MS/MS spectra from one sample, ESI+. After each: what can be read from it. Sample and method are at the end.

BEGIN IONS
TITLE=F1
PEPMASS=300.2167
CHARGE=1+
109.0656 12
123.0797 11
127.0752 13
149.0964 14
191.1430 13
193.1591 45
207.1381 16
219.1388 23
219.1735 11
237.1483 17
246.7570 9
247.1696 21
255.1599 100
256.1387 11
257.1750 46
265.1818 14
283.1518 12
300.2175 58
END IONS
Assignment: Best ion formula, uncertain: C16H30NO4+. Confidence 0.70. RT = 7.7 min.
Peak formulas, by exact mass: 109.0656: C7H9O+ | 123.0797: C8H11O+ | 127.0752: C7H11O2+ | 149.0964: C10H13O+ | 191.1430: C13H19O+ | 193.1591: C13H21O+ | 207.1381: C13H19O2+ (loss of C3H11NO2) | 219.1388: C14H19O2+ (loss of C2H11NO2) | 237.1483: C14H21O3+ (loss of C2H9NO) | 247.1696: C16H23O2+ (loss of 2 H2O + NH3) | 255.1599: C14H23O4+ (loss of C2H7N) | 257.1750: C14H25O4+ (loss of C2H5N) | 300.2175: precursor

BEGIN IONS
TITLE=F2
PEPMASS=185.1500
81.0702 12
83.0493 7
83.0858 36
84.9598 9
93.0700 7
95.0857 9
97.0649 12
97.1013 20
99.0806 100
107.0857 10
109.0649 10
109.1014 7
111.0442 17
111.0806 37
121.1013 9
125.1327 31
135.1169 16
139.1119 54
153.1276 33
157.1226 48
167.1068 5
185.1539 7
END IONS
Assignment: Not annotated. RT = 7.6 min

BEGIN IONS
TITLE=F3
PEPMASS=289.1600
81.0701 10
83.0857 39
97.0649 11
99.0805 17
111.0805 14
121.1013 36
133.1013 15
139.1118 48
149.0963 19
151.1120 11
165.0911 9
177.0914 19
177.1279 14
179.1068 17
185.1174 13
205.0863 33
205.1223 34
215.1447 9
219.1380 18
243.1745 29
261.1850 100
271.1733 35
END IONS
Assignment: Low-mass fragments fit 139.1118 C9H15O+, 111.0805 C7H11O+, 99.0805 C6H11O+, 97.0649 C6H9O+, 83.0857 C6H11+, 81.0701 C6H9+. RT = 7.5 min

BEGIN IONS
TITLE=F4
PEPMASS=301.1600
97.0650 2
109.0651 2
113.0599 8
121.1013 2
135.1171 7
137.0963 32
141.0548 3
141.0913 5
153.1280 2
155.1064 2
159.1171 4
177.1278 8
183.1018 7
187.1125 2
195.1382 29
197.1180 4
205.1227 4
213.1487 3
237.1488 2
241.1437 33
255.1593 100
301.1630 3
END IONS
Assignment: Low-mass fragments fit 141.0913 C8H13O2+, 137.0963 C9H13O+, 113.0599 C6H9O2+. RT = 7.2 min

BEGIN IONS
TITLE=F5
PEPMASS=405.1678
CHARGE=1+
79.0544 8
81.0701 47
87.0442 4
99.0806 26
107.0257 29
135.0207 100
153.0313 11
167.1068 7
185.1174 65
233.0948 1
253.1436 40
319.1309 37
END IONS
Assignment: Ranked ion formulas (unconfirmed): C18H30O8P+ (score 0.62, explains 100%). The first would be C18H29O8P as [M+H]+. Assuming C18H30O8P+: fragment formulas: 319.1309 C14H24O6P+, 253.1436 C14H21O4+, 185.1174 C10H17O3+, 167.1068 C10H15O2+, 153.0313 C4H10O4P+, 135.0207 C4H8O3P+, 99.0806 C6H11O+, 87.0442 C4H7O2+, 81.0701 C6H9+, 79.0544 C6H7+. RT = 7.9 min

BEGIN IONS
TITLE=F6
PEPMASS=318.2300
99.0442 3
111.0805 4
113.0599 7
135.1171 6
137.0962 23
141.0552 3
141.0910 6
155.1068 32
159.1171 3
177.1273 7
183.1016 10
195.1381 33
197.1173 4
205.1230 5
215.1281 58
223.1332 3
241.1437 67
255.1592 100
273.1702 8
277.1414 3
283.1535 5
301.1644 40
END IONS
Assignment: Low-mass fragments fit 113.0599 C6H9O2+. RT = 7.3 min

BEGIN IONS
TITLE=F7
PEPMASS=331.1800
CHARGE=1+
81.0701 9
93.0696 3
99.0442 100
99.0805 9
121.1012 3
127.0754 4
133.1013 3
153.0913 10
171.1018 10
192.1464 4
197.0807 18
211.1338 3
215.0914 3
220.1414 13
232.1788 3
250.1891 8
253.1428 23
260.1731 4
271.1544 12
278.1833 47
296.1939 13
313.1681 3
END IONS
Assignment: Low-mass fragments fit 171.1018 C9H15O3+, 99.0805 C6H11O+, 99.0442 C5H7O2+, 81.0701 C6H9+. RT = 7.8 min

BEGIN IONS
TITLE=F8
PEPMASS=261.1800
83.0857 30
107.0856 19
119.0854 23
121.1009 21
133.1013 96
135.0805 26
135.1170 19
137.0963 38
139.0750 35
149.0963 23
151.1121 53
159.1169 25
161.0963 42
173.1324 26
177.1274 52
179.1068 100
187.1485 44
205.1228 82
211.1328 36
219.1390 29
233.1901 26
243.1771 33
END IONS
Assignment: Low-mass fragments fit 83.0857 C6H11+. RT = 7.5 min

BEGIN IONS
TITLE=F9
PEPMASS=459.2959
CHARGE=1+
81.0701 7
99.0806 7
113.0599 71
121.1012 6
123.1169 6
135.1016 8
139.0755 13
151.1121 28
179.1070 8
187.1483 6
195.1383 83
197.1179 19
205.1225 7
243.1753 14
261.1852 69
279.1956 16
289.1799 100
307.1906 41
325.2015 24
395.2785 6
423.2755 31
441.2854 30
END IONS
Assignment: Best ion formula, uncertain: C24H43O8+. Confidence 0.53. RT = 8.3 min.
Peak formulas, by exact mass: 81.0701: C6H9+ | 99.0806: C6H11O+ | 113.0599: C6H9O2+ | 135.1016: C6H15O3+ | 139.0755: C8H11O2+ | 179.1070: C11H15O2+ | 187.1483: C14H19+ | 195.1383: C12H19O2+ | 197.1179: C11H17O3+ | 205.1225: C13H17O2+ | 243.1753: C17H23O+ | 279.1956: C17H27O3+ | 325.2015: C18H29O5+ | 395.2785: C23H39O5+ (loss of CH2O2 + H2O) | 423.2755: C24H39O6+ (loss of 2 H2O) | 441.2854: C24H41O7+ (loss of H2O)

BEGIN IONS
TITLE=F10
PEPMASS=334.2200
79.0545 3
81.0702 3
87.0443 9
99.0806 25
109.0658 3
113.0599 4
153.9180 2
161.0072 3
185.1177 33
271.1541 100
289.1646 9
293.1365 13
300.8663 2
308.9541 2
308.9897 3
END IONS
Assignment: Low-mass fragments fit 99.0806 C6H11O+, 87.0443 C4H7O2+. RT = 7.3 min

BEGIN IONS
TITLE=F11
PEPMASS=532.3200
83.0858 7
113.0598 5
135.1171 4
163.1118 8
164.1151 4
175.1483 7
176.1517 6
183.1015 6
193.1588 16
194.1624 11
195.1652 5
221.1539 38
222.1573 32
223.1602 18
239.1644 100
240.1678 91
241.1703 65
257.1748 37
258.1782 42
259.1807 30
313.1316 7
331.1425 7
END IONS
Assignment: Low-mass fragments fit 163.1118 C11H15O+, 113.0598 C6H9O2+, 83.0858 C6H11+. RT = 8.5 min

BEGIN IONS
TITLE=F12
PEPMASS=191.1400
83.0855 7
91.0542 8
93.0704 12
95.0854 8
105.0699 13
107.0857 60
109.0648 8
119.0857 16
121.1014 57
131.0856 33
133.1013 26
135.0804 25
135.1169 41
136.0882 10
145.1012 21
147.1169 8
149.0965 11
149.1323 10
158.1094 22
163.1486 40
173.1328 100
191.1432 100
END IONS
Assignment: Low-mass fragments fit 149.1323 C11H17+, 147.1169 C11H15+, 145.1012 C11H13+, 133.1013 C10H13+, 131.0856 C10H11+, 119.0857 C9H11+, 95.0854 C7H11+, 83.0855 C6H11+. RT = 7.5 min

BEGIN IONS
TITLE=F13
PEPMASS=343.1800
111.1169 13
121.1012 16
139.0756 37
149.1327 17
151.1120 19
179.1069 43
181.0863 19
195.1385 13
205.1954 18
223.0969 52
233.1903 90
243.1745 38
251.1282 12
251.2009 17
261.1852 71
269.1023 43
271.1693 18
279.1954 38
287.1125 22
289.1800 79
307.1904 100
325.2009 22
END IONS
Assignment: Low-mass fragments fit 149.1327 C11H17+, 111.1169 C8H15+. RT = 7.9 min

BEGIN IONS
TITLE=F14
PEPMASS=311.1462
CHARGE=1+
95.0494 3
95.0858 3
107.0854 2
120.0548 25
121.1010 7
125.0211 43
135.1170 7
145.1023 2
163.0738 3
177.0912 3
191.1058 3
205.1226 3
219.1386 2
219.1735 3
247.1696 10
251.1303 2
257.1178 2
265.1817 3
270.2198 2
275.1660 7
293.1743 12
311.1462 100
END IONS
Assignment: Best ion formula, uncertain: C14H24NaO6+. Confidence 0.59. RT = 7.5 min.
Peak formulas, by exact mass: 95.0494: C6H7O+ | 95.0858: C7H11+ | 107.0854: C8H11+ | 125.0211: C4H6NaO3+ | 145.1023: C11H13+ | 163.0738: C8H12NaO2+ | 177.0912: C11H13O2+ | 205.1226: C13H17O2+ | 219.1386: C14H19O2+ (loss of H5NaO4) | 311.1462: precursor

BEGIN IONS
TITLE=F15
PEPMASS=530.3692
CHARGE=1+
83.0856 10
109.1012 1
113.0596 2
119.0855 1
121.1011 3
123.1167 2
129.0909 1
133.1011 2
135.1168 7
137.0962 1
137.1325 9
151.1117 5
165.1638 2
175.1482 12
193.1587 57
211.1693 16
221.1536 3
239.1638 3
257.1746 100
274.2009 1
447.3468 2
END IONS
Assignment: Best ion formula, uncertain: C28H52NO8+. Confidence 0.77. RT = 7.6 min.
Peak formulas, by exact mass: 83.0856: C6H11+ | 137.1325: C10H17+ | 175.1482: C13H19+ | 193.1587: C13H21O+ | 211.1693: C13H23O2+ | 257.1746: C14H25O4+

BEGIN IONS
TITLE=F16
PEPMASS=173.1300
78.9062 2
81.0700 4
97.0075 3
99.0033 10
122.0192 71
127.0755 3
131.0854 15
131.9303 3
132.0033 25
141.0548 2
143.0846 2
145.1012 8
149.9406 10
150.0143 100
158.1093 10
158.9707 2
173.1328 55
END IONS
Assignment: No confident match or formula. RT = 7.5 min

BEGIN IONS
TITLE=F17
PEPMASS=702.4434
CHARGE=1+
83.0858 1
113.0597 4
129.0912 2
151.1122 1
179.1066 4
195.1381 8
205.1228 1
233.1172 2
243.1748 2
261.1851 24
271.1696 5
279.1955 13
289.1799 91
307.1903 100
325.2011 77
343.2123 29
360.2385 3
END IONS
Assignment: Ranked ion formulas (unconfirmed): C36H64NO12+ (score 0.73, explains 100%). The first would be C36H60O12 as [M+NH4]+. Assuming C36H64NO12+: fragment formulas: 343.2123 C18H31O6+, 325.2011 C18H29O5+, 307.1903 C18H27O4+, 289.1799 C18H25O3+, 279.1955 C17H27O3+, 271.1696 C18H23O2+, 261.1851 C17H25O2+, 195.1381 C12H19O2+, 113.0597 C6H9O2+. RT = 7.5 min

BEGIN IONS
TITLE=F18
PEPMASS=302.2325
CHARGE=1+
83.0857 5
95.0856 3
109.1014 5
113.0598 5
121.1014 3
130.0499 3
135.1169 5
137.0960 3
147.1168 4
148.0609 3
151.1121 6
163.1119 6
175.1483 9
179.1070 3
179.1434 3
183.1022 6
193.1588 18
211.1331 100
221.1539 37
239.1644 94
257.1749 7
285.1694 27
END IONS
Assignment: Ion C16H32NO4+, likely [M+NH4]+ of C16H28O4; structure open. Confidence 0.95. RT = 8.4 min.
Peak formulas, by exact mass: 83.0857: C6H11+ | 109.1014: C8H13+ | 113.0598: C6H9O2+ | 163.1119: C11H15O+ | 175.1483: C13H19+ | 193.1588: C13H21O+ | 221.1539: C14H21O2+ (loss of C2H11NO2) | 239.1644: C14H23O3+ (loss of C2H9NO) | 257.1749: C14H25O4+ (loss of C2H7N)

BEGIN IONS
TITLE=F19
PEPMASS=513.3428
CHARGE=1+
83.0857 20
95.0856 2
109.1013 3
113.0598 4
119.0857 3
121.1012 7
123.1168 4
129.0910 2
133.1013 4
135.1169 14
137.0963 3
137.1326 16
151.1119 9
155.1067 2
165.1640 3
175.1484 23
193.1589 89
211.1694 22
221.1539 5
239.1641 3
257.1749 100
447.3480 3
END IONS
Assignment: Best ion formula, uncertain: C28H49O8+. Confidence 0.69. RT = 7.7 min.
Peak formulas, by exact mass: 83.0857: C6H11+ | 133.1013: C10H13+ | 137.1326: C10H17+ | 175.1484: C13H19+ | 193.1589: C13H21O+ | 211.1694: C13H23O2+ | 221.1539: C14H21O2+ | 257.1749: C14H25O4+

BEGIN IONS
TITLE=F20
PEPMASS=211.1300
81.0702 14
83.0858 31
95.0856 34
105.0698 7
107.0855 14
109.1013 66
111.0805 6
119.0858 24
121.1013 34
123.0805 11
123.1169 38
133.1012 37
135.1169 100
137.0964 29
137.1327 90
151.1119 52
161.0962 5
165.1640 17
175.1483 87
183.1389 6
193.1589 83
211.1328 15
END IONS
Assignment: Best ion formula, uncertain: C10H20NaO3+. The call may need more than this one scan. Confidence 0.74. RT = 8.3 min.
Peak formulas, by exact mass: 81.0702: C6H9+ | 83.0858: C6H11+ | 95.0856: C7H11+ | 105.0698: C8H9+ | 107.0855: C8H11+ | 109.1013: C8H13+ | 111.0805: C7H11O+ | 119.0858: C9H11+ (loss of CH9NaO3) | 123.0805: C8H11O+ (loss of C2H9NaO2) | 133.1012: C10H13+ (loss of H7NaO3) | 137.0964: C9H13O+ (loss of CH7NaO2) | 137.1327: C10H17+ (loss of H3NaO3) | 211.1328: precursor

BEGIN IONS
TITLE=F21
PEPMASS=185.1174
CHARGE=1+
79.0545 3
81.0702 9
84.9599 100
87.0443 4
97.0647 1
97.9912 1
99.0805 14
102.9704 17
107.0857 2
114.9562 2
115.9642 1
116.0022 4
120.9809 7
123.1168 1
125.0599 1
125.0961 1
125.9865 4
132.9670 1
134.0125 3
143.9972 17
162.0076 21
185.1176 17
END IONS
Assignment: Best ion formula, uncertain: C10H17O3+. Another ion of the same compound would help confirm this. Much of the strong signal is not assigned to this ion. RT = 7.3 min

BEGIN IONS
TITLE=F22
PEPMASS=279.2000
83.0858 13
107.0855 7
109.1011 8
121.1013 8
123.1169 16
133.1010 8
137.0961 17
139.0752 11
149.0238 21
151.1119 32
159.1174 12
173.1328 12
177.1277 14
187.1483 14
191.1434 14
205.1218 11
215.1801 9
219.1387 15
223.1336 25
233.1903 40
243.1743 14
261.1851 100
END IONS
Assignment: Not annotated. RT = 7.5 min

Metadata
Source given for the study: environmental samples
Acquired on: Q Exactive
Material: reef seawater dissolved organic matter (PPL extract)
Extract: solid-phase extraction (PPL)
Setting: coral reef, Moorea
Dataset: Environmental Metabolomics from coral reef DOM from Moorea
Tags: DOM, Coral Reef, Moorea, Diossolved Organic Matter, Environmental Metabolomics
